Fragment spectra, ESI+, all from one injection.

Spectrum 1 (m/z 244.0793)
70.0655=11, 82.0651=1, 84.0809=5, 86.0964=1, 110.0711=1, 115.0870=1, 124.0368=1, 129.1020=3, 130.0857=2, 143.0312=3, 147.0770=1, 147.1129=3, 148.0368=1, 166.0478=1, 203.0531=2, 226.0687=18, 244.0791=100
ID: Precursor loses H2O to 226.0687. Peaks explained: 226.0687 C8H13NNaO5+, 70.0655 C4H8N+. [M+Na]+ of C8H15NO6; a weak lead is N-acetylglucosamine, CC(=O)NC1C(O)OC(CO)C(O)C1O or something close to it. Class: Organooxygen compounds. Estimated probability 0.55. tR 18 s.
Structure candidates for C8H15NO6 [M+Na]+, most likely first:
  N-acetylglucosamine, CC(=O)NC1C(O)OC(CO)C(O)C1O, p=0.34
  N-Acetyl-D-Mannosamine, CC(=O)NC(C=O)C(O)C(O)C(O)CO, p=0.19
  none of these, p=0.47

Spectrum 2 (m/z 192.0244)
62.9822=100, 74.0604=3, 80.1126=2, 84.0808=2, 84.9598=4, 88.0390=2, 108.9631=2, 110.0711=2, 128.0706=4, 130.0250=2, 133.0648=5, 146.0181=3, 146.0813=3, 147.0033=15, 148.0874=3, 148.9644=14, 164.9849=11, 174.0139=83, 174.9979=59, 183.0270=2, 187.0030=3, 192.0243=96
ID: Precursor loses NH3 to 174.9979, H2O to 174.0139, CH3NO to 147.0033, C5H7NO3 to 62.9822. No confident formula. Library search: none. tR 18 s.

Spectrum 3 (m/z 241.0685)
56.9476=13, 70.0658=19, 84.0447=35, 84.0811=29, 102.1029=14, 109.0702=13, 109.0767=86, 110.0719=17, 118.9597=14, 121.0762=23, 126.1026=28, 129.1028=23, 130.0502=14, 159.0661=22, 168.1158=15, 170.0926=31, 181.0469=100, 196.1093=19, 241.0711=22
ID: Precursor loses C2H4O2 to 181.0469. Low-mass fragments fit 170.0926 C7H12N3O2+, 130.0502 C5H8NO3+, 121.0762 C7H9N2+, 102.1029 C4H12N3+, 84.0447 C4H6NO+. No confident formula. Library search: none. tR 19 s.

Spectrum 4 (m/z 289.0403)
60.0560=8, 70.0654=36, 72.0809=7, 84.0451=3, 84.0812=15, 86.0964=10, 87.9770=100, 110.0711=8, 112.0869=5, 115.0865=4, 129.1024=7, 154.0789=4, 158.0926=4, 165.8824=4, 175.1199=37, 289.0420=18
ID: Low-mass fragments fit 86.0964 C5H12N+, 84.0812 C5H10N+, 72.0809 C4H10N+, 70.0654 C4H8N+. No confident formula. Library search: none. tR 19 s.

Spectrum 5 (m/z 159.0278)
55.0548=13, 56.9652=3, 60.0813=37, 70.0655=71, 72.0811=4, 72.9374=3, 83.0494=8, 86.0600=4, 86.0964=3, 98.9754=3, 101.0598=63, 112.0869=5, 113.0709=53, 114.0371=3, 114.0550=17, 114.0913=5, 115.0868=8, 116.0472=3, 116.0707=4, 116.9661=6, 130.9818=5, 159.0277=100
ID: Ion formula C5H4N4NaO+; adduct and structure open. Possibly formed in the source. Some main peaks are unassigned, so the spectrum may be mixed. tR 20 s.

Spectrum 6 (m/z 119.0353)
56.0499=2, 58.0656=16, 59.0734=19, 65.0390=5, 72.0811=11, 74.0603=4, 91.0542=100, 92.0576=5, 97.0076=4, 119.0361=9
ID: Ion formula C5H3N4+; adduct and structure open. Another ion of the same compound would help confirm this. tR 20 s.

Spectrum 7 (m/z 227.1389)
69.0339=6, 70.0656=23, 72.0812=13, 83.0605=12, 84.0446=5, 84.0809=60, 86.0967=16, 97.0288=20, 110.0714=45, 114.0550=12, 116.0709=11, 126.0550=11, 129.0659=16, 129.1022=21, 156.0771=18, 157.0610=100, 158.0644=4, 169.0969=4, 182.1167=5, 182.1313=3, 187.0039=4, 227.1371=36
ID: Main product ions: 157.0610 C6H9N2O3+, 129.1022 C6H13N2O+, 129.0659 C5H9N2O2+, 97.0288 C5H5O2+, 84.0809 C5H10N+, 70.0656 C4H8N+. Likely pentobarbital, CCCC(C)C1(CC)C(=O)NC(=O)NC1=O (C11H18N2O3, [M+H]+). Estimated probability 0.73. tR 21 s.
Structure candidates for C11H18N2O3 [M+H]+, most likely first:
  pentobarbital, CCCC(C)C1(CC)C(=O)NC(=O)NC1=O, p=0.73
  5-ethyl-5-pentan-3-yl-1,3-diazinane-2,4,6-trione, CCC(CC)C1(CC)C(=O)NC(=O)NC1=O, p=0.03
  none of these, p=0.24

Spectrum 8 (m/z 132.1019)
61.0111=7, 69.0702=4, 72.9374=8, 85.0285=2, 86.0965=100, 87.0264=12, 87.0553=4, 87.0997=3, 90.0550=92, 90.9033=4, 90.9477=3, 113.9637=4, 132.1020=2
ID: Precursor loses C3H6 to 90.0550, CH2O2 to 86.0965. Likely formula C6H13NO2 ([M+H]+, ion C6H14NO2+). Class: Carboxylic acids and derivatives. This scan alone may not settle the call. Estimated probability 0.92. tR 21 s.
Structure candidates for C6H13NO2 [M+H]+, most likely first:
  2-(propan-2-ylamino)propanoic acid, CC(C)NC(C)C(=O)O, p=0.23
  Leucine, CC(C)CC(N)C(=O)O, p=0.07
  none of these, p=0.70

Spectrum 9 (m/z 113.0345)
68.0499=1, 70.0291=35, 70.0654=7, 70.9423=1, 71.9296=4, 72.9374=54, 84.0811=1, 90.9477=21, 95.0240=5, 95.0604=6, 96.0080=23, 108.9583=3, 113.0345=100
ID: Precursor loses NH3 to 96.0080, H2O to 95.0240, HNCO to 70.0291. Fragment formulas: 96.0080 C4H2NO2+, 70.0291 C3H4NO+. Likely Uracil, O=c1cc[nH]c(=O)[nH]1 (C4H4N2O2, [M+H]+). tR 22 s.

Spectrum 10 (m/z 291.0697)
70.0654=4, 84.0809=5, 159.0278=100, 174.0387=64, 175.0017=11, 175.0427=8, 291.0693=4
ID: Precursor loses C5H8O4 to 159.0278. Likely Inosine, O=c1nc[nH]c2c1ncn2C1OC(CO)C(O)C1O (C10H12N4O5, [M+Na]+). Class: Purine nucleosides. Estimated probability 0.80. tR 22 s.
Structure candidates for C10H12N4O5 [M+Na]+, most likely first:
  Inosine, O=c1nc[nH]c2c1ncn2C1OC(CO)C(O)C1O, p=0.80
  none of these, p=0.20

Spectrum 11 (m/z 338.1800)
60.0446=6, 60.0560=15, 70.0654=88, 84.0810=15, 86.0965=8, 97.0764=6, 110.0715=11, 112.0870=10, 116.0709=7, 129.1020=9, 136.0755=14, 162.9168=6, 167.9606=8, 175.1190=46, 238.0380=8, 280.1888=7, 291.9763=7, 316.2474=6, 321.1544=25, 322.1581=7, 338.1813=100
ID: Precursor loses NH3 to 321.1544. Low-mass fragments fit 136.0755 C8H10NO+, 112.0870 C5H10N3+, 110.0715 C5H8N3+, 84.0810 C5H10N+, 70.0654 C4H8N+. Ranked ion formulas (unconfirmed): C13H25N5NaO4+, score 0.12. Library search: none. tR 22 s.

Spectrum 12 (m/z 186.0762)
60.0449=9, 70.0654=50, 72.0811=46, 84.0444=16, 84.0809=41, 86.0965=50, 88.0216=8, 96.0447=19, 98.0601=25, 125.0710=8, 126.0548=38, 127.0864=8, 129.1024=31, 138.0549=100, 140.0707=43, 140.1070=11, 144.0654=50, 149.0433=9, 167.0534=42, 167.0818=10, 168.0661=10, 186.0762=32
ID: Precursor loses H2O to 168.0661, C2H2O to 144.0654, CH2O2 to 140.0707, C2H4O2 to 126.0548. Assigned ions: 144.0654 C6H10NO3+, 140.0707 C7H10NO2+, 138.0549 C7H8NO2+, 86.0965 C5H12N+, 72.0811 C4H10N+, 70.0654 C4H8N+. [M+H-2H2O]+ of C8H15NO6; best candidate, uncertain: N-acetylglucosamine, CC(=O)NC1C(O)OC(CO)C(O)C1O. Estimated probability 0.58. tR 23 s.
Structure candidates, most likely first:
  N-acetylglucosamine, CC(=O)NC1C(O)OC(CO)C(O)C1O as [M+H-2H2O]+, p=0.58
  CC(=O)NC1C2OCC(O2)C(O)C1O as [M+H-H2O]+, p=0.06
  N-Acetyl-D-Mannosamine, CC(=O)NC(C=O)C(O)C(O)C(O)CO as [M+H-2H2O]+, p=0.04
  CC(=O)NC1=CC(O)C(CO)OC1O as [M+H-H2O]+, p=0.04
  none of these, p=0.28

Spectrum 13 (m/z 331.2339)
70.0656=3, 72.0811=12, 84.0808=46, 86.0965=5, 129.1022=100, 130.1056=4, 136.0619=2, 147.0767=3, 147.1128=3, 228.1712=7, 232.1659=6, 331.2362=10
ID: Main product ions: 129.1022 C6H13N2O+, 84.0808 C5H10N+, 72.0811 C4H10N+. [M+H]+ of C15H30N4O4; a weak lead is Lys-Ala-Leu, CC(C)CC(NC(=O)C(C)NC(=O)C(N)CCCCN)C(=O)O or something close to it. Class: Polypeptides. Estimated probability 0.52. tR 23 s.
Structure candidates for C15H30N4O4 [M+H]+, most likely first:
  Lys-Ala-Ile, CCC(C)C(NC(=O)C(C)NC(=O)C(N)CCCCN)C(=O)O, p=0.30
  Lys-Ala-Leu, CC(C)CC(NC(=O)C(C)NC(=O)C(N)CCCCN)C(=O)O, p=0.12
  Lys-Ile-Ala, CCC(C)C(NC(=O)C(N)CCCCN)C(=O)NC(C)C(=O)O, p=0.05
  none of these, p=0.53

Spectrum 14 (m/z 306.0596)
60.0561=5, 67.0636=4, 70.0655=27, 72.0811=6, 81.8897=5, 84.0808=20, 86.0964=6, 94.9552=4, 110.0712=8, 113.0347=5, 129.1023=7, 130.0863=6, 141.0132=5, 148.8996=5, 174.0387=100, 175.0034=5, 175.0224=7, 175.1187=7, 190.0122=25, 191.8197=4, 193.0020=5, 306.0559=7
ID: Tentative composition C10H13KN5O4+. Another ion of the same compound would help confirm this. Estimated probability 0.55. tR 24 s.

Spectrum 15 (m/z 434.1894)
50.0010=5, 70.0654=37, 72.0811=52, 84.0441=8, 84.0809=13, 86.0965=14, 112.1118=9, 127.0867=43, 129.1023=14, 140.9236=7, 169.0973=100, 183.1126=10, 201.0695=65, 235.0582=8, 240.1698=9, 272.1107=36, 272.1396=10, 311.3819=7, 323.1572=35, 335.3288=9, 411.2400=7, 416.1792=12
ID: Precursor loses H2O to 416.1792. Tentative composition C17H32N5O4S2+. Estimated probability 0.64. tR 24 s.

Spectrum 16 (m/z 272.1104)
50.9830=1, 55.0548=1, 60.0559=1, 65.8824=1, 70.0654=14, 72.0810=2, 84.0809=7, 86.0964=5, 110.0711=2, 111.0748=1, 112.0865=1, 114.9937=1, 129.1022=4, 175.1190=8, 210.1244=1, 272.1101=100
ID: Tentative composition C10H19NNaO6+. Another ion of the same compound would help confirm this. Estimated probability 0.84. tR 24 s.

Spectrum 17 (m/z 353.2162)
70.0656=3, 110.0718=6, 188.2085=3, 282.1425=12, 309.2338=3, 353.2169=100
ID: [M+Na]+ of C15H30N4O4; a weak lead is alanylisoleucyllysine, CCC(C)C(NC(=O)C(C)N)C(=O)NC(CCCCN)C(=O)O or something close to it. Class: Polypeptides. Another ion of the same compound would help confirm this. Estimated probability 0.50. tR 24 s.

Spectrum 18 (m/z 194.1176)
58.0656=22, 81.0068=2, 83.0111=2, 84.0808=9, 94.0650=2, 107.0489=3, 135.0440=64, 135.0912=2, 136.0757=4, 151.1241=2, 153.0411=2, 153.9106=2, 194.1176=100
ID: Precursor loses C3H9N to 135.0440. Assigned ions: 136.0757 C8H10NO+, 135.0440 C8H7O2+, 107.0489 C7H7O+, 84.0808 C5H10N+, 58.0656 C3H8N+. [M]+ of C11H16NO2; best candidate, uncertain: (4-carboxyphenyl)methyl-trimethylazanium, C[N+](C)(C)Cc1ccc(C(=O)O)cc1. Estimated probability 0.56. tR 25 s.
Structure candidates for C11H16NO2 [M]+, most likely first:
  (4-carboxyphenyl)methyl-trimethylazanium, C[N+](C)(C)Cc1ccc(C(=O)O)cc1, p=0.56
  (3-carboxyphenyl)methyl-trimethylazanium, C[N+](C)(C)Cc1cccc(C(=O)O)c1, p=0.06
  none of these, p=0.38

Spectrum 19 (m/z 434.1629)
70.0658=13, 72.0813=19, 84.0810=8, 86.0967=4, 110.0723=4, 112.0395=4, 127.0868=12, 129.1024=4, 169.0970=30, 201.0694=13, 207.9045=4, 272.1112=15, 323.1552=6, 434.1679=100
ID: Precursor loses C6H10O5 to 272.1112. Low-mass fragments fit 169.0970 C8H13N2O2+, 127.0868 C6H11N2O+, 112.0395 C5H6NO2+, 84.0810 C5H10N+, 72.0813 C4H10N+. No confident formula. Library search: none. tR 26 s.

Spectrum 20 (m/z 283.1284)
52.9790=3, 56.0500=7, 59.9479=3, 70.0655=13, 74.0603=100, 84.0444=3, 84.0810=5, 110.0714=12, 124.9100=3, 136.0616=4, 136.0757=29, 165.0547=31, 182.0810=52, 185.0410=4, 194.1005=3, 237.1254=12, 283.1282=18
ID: Peaks explained: 182.0810 C9H12NO3+, 165.0547 C9H9O3+, 136.0757 C8H10NO+, 74.0603 C3H8NO+, 70.0655 C4H8N+, 56.0500 C3H6N+. [M+H]+ of C13H18N2O5; probably Thr-Tyr, CC(O)C(N)C(=O)NC(Cc1ccc(O)cc1)C(=O)O or a near isomer. Class: Carboxylic acids and derivatives. Estimated probability 0.75. tR 27 s.
Structure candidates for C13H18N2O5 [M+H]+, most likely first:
  Thr-Tyr, CC(O)C(N)C(=O)NC(Cc1ccc(O)cc1)C(=O)O, p=0.75
  none of these, p=0.25

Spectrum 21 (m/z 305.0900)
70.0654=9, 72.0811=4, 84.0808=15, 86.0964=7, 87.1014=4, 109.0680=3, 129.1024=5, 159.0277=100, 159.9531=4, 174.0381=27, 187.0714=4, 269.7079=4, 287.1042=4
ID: Tentative composition C13H18KN2O4+. Another ion of the same compound would help confirm this. tR 28 s.

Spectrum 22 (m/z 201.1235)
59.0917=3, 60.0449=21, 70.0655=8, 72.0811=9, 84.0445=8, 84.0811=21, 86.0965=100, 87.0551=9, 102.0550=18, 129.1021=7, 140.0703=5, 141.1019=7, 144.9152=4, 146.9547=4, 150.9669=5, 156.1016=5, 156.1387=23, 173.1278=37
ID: Precursor loses CO to 173.1278. Main product ions: 173.1278 C8H17N2O2+, 86.0965 C5H12N+, 60.0449 C2H6NO+. Likely formula C9H16N2O3 ([M+H]+, ion C9H17N2O3+). Class: Carboxylic acids and derivatives. Estimated probability 0.83. tR 29 s.
Structure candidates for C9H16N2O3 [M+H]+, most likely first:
  Cyclo-(Ile-Ser), CCC(C)C1NC(=O)C(CO)NC1=O, p=0.15
  CC(C)CC1N=C(O)C(CO)N=C1O, p=0.15
  none of these, p=0.70

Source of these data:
Species: Rattus norvegicus
Acquired on: Q Exactive
Sample: extract: 50% MeOH; method: C18 reverse phase, positive mode, Q Exactive; material: cecum; setting: site NY
Study: CMI - SEED - Cecum Metabolomics
Tags: rat, cecum, SEED, CMI
Repository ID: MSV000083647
